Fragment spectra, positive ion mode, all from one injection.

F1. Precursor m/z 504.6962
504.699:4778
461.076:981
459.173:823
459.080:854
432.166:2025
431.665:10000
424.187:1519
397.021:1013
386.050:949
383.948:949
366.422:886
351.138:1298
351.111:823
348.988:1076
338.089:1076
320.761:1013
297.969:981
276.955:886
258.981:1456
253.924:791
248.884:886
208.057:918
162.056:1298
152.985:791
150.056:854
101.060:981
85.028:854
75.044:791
Small ions: 101.060 C5H9O2+, 85.028 C4H5O2+, 75.044 C3H7O2+. tR 115 s.

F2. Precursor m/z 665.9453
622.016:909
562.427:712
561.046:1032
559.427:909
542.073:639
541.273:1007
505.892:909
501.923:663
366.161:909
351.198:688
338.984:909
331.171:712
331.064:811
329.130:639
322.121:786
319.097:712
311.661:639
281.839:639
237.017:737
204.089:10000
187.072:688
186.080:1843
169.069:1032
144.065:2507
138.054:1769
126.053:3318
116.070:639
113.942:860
Small ions: 144.065 C6H10NO3+, 116.070 C5H10NO2+. tR 39 s.

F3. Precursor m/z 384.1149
384.112:3604 C14H18N5O8+ precursor
367.272:811
351.044:549
331.214:668
328.099:597
328.055:668 C10H10N5O8+ loss of C4H8
327.074:978
308.919:764
298.944:716
275.097:573 C9H15N4O6+ loss of C5H3NO2
253.059:692
252.981:883
252.071:10000
246.072:549 C8H12N3O6+ loss of C6H6N2O2
234.061:740 C8H12NO7+ loss of C6H6N4O
215.851:620
213.122:740
191.044:692
188.968:620
188.061:1337
180.979:620
163.074:549
162.077:1862
156.065:597 C7H10NO3+
155.056:645
149.116:620
136.068:692
123.045:620 C7H7O2+
Likely S-N6-succinyladenosine, O=C(O)CC(Nc1ncnc2c1ncn2C1OC(CO)C(O)C1O)C(=O)O or a close isomer (C14H17N5O8, [M+H]+). Class: Purine nucleosides. (p = 0.74). tR 45 s.
Chance of each structure for C14H17N5O8 [M+H]+: S-N6-succinyladenosine, O=C(O)CC(Nc1ncnc2c1ncn2C1OC(CO)C(O)C1O)C(=O)O (46%); other (54%)

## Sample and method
Organism or sample type: Homo sapiens
Acquired on: impact
Preparation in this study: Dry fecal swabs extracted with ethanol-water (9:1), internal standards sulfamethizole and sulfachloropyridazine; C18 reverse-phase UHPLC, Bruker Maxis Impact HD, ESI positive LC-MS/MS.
Sample metadata: method: C18 reverse phase, ESI positive, Maxis Impact HD; extract: ethanol-water (9:1); material: feces; time: day 0; clinical group: healthy
Dataset: Malawi Legume Study
